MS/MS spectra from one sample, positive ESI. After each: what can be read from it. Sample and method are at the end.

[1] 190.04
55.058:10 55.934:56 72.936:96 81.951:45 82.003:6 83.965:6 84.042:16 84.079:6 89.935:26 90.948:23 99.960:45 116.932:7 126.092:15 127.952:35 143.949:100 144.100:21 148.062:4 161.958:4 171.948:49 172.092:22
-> Likely inorganic or metal-containing ion. tR 1.9 min.

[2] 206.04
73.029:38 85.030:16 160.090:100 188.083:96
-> Likely inorganic or metal-containing ion. This scan alone may not settle the call. tR 1.9 min.

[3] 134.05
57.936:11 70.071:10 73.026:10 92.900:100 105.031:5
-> Likely inorganic or metal-containing ion. This scan alone may not settle the call. tR 1.9 min.

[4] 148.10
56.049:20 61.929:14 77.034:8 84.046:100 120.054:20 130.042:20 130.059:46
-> Likely inorganic or metal-containing ion. This scan alone may not settle the call. tR 1.9 min.

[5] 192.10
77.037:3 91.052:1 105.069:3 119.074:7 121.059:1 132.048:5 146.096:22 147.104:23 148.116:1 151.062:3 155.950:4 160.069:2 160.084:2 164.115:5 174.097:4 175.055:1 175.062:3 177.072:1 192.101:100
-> Likely inorganic or metal-containing ion. This scan alone may not settle the call. tR 1.9 min.

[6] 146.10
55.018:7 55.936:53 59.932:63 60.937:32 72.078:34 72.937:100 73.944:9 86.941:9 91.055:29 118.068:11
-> Likely inorganic or metal-containing ion. This scan alone may not settle the call. tR 1.9 min.

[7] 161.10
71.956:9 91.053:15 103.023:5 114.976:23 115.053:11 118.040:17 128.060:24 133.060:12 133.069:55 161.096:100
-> Likely inorganic or metal-containing ion. This scan alone may not settle the call. tR 1.9 min.

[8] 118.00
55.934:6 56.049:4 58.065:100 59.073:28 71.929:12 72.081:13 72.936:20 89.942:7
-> Likely inorganic or metal-containing ion. This scan alone may not settle the call. tR 1.9 min.

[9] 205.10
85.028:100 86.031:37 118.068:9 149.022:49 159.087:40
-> Likely inorganic or metal-containing ion. This scan alone may not settle the call. The spectrum may be mixed. tR 1.9 min.

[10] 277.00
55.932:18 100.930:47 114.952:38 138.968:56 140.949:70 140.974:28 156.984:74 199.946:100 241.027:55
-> Likely inorganic or metal-containing ion. This scan alone may not settle the call. tR 1.9 min.

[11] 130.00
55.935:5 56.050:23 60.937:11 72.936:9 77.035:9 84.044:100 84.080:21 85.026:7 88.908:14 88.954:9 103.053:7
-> Likely inorganic or metal-containing ion. This scan alone may not settle the call. tR 1.9 min.

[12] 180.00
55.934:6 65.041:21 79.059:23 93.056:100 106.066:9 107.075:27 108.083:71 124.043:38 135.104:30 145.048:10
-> Likely inorganic or metal-containing ion. This scan alone may not settle the call. tR 1.9 min.

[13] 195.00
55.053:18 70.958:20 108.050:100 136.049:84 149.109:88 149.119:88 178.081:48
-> Likely inorganic or metal-containing ion. This scan alone may not settle the call. tR 1.9 min.

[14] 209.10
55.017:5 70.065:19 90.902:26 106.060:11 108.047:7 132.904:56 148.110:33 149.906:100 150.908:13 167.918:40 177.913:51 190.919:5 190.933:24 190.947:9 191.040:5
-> Likely inorganic or metal-containing ion. The spectrum may be mixed. tR 1.9 min.

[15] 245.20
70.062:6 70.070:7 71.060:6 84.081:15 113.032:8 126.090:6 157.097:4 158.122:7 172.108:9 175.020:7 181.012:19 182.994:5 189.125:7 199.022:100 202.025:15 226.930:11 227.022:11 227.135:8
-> Likely inorganic or metal-containing ion. This scan alone may not settle the call. tR 1.9 min.

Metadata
Species: Mus musculus
Mass spectrometer: ABI Sciex 5600 TripleTOF
Genotype: Ahr heterozygous (Ahr+/-)
Material: serum
Treatment: none (chow diet)
Dataset: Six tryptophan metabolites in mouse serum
